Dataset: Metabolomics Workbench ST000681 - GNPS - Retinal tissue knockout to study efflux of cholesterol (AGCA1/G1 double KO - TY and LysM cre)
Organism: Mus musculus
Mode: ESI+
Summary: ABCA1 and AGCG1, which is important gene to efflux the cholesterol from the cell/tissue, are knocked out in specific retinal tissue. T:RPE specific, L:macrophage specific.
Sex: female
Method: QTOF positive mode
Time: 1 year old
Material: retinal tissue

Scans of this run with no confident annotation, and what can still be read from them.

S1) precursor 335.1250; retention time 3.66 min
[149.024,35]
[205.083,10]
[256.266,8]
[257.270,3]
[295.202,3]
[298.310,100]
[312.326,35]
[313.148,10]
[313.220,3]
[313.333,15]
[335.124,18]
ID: Composition C19H20NaO4+; not identified further. This ion alone may not settle the call. Some main peaks are unassigned, so the spectrum may be mixed.

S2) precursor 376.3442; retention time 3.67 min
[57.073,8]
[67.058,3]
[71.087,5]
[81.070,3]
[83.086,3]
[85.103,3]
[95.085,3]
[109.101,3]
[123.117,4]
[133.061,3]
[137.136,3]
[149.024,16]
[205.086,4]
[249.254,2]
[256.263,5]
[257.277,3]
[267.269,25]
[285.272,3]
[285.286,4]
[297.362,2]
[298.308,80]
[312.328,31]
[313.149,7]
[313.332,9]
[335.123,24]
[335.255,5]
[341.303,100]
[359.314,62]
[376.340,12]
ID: Best ion formula, uncertain: C21H46NO4+. This scan alone may not settle the call.

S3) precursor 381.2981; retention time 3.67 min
[102.130,4]
[103.132,2]
[149.021,2]
[205.082,1]
[252.051,1]
[256.268,2]
[267.267,10] (C18H35O+)
[285.281,3] (C18H37O2+ loss of C3H5NaO2)
[298.311,21]
[312.325,9]
[313.142,1]
[313.162,2]
[313.271,2]
[313.333,3]
[335.123,5]
[335.139,1]
[335.188,1]
[341.304,58] (C21H41O3+ loss of HNaO)
[349.303,1]
[359.316,27]
[376.314,2]
[376.341,5]
[381.297,100] (precursor)
ID: Tentatively the lipid MG 18:0 (C21H42O4, [M+Na]+). This ion alone may not settle the call. Estimated probability 0.59.

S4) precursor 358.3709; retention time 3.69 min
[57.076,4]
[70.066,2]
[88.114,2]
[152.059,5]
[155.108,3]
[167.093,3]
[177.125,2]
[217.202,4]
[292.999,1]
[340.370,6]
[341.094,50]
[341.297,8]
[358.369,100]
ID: Best ion formula, uncertain: C22H48NO2+. This scan alone may not settle the call.

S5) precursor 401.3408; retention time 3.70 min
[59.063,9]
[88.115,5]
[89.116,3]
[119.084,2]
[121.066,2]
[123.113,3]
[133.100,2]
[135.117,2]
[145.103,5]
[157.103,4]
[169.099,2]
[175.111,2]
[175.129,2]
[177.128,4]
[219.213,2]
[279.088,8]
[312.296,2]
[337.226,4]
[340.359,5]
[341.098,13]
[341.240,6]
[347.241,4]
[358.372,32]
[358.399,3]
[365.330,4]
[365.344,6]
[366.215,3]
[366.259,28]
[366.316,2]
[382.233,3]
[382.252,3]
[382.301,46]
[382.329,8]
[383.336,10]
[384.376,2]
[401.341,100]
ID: Ion C27H45O2+, likely [M+H]+ of C27H44O2; structure open. Some main peaks are unassigned, so the spectrum may be mixed.

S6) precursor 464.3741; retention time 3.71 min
[74.097,60] (C4H12N+)
[165.092,11] (C10H13O2+)
[171.138,4] (C10H19O2+)
[181.024,6]
[239.148,8]
[341.090,8]
[355.191,5]
[358.376,24]
[365.327,8]
[366.264,15] (C21H36NO4+ loss of C7H14)
[366.321,5]
[382.188,6]
[382.232,5]
[382.293,27]
[382.324,10] (C27H42O+•)
[383.303,5]
[383.351,4] (C24H47O3+ loss of C4H3NO)
[401.199,10]
[401.219,7]
[401.291,12]
[401.340,100] (C27H45O2+ loss of CH5NO2)
[423.322,6]
[435.322,4]
[436.368,10]
[447.288,40]
[453.152,5]
[453.188,5]
[453.210,7]
[453.286,8]
[453.311,5]
[453.334,7]
[453.372,19]
[453.411,20]
[453.443,10]
[453.464,5]
[464.371,41] (precursor)
ID: Best ion formula, uncertain: C28H50NO4+. Estimated probability 0.55.

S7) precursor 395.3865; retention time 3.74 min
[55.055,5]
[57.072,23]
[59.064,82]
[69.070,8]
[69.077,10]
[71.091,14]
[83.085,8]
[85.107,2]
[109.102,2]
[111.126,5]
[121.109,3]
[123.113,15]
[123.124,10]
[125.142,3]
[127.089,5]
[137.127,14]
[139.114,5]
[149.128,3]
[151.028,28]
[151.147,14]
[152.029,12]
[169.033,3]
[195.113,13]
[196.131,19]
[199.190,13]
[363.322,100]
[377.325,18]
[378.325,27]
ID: By mass alone: 83.085 C6H11+, 69.070 C5H9+, 55.055 C4H7+.

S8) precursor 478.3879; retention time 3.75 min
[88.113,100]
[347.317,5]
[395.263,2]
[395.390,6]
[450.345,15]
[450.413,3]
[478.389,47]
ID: Best ion formula, uncertain: C29H52NO4+. This scan alone may not settle the call.

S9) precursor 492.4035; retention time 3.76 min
[102.128,41] (C6H16N+)
[149.023,2]
[251.047,3]
[307.113,3]
[347.321,3]
[363.174,8]
[391.290,3]
[395.389,5] (C26H51O2+ loss of C4H3NO2)
[419.234,5]
[450.345,11]
[475.305,11]
[478.391,100] (C29H52NO4+ loss of CH2)
[492.407,20] (precursor)
ID: Best ion formula, uncertain: C30H54NO4+. Estimated probability 0.50.

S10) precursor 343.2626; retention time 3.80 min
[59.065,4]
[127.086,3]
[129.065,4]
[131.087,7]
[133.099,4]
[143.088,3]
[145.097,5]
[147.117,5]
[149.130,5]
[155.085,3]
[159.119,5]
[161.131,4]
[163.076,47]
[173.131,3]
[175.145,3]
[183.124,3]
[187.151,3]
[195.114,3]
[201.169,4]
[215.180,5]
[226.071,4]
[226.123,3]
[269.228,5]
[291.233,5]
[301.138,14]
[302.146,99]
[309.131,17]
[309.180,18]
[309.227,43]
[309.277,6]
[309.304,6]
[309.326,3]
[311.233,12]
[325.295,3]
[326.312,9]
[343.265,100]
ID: Best ion formula, uncertain: C23H35O2+. This ion alone may not settle the call.

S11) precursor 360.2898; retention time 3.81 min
[105.034,4] (C7H5O+)
[105.071,4]
[117.070,4] (C9H9+)
[119.086,5] (C9H11+)
[121.102,5] (C9H13+)
[131.086,13] (C10H11+)
[133.102,10] (C10H13+)
[135.082,4]
[135.120,4]
[143.085,4]
[145.100,9] (C11H13+)
[147.118,8] (C11H15+)
[149.133,4] (C11H17+)
[157.101,5] (C12H13+)
[159.118,8] (C12H15+)
[161.097,4]
[161.132,7] (C12H17+)
[163.076,100] (C10H11O2+)
[169.102,5] (C13H13+)
[171.118,5] (C13H15+)
[173.134,7] (C13H17+)
[175.114,4]
[175.148,4] (C13H19+)
[185.134,5] (C14H17+)
[187.150,6]
[201.164,5] (C15H21+)
[215.179,5] (C16H23+)
[223.151,4]
[241.156,4]
[269.228,4]
[301.142,21]
[302.145,26]
[311.242,7]
[343.162,31]
[343.265,37] (C23H35O2+ loss of NH3)
[343.325,4]
ID: Best ion formula, uncertain: C23H38NO2+. Estimated probability 0.81.

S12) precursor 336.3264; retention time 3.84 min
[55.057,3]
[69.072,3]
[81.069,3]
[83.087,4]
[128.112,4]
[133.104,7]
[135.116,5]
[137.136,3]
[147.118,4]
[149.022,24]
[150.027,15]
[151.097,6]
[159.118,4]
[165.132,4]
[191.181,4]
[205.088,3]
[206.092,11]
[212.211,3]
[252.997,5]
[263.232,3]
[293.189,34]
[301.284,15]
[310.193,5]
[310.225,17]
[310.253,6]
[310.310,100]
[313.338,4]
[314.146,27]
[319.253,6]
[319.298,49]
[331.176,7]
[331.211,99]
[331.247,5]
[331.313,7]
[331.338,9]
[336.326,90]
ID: Best ion formula, uncertain: C22H42NO+.

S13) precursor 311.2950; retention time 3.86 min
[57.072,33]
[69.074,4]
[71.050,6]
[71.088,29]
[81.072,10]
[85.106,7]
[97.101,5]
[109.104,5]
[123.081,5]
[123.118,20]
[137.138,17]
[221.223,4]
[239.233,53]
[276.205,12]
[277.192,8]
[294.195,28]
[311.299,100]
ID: By mass alone: 123.118 C9H15+, 97.101 C7H13+, 71.050 C4H7O+.

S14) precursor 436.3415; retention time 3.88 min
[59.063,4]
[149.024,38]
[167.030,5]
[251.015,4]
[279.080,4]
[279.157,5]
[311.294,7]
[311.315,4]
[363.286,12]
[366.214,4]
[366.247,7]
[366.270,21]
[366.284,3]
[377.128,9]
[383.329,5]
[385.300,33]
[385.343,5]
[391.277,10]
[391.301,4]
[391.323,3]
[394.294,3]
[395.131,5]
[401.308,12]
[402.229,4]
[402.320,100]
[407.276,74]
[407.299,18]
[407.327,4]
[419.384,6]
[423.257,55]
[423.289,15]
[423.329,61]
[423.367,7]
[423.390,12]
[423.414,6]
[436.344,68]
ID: Best ion formula, uncertain: C26H46NO4+. Some main peaks are unassigned, so the spectrum may be mixed.

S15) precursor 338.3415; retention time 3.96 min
[55.057,2]
[57.072,2]
[59.062,12]
[60.065,2]
[60.084,2]
[69.072,2]
[83.086,2]
[97.103,2]
[121.102,2]
[128.108,1]
[135.118,3] (C10H15+)
[149.133,3] (C11H17+)
[256.263,3] (C16H34NO+ loss of C6H10)
[289.206,2]
[303.306,7] (C22H39+ loss of H2O + NH3)
[307.210,2]
[312.325,62] (C20H42NO+ loss of C2H2)
[321.315,10] (C22H41O+ loss of NH3)
[324.206,2]
[324.233,4]
[324.326,19] (C21H42NO+ loss of CH2)
[338.342,100] (precursor)
ID: Ion C22H44NO+, likely [M+H]+ of C22H43NO; structure open. Estimated probability 0.81.

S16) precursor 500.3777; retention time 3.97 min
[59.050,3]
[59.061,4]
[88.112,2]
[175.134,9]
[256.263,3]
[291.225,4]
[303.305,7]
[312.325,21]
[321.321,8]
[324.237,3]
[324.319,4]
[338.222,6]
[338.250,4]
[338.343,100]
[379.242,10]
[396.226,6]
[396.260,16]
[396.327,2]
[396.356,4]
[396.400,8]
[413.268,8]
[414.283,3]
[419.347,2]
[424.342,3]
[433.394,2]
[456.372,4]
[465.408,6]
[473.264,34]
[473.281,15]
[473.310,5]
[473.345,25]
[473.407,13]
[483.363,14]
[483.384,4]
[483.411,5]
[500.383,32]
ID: Best ion formula, uncertain: C24H54NO9+. The call may need more than this one scan.
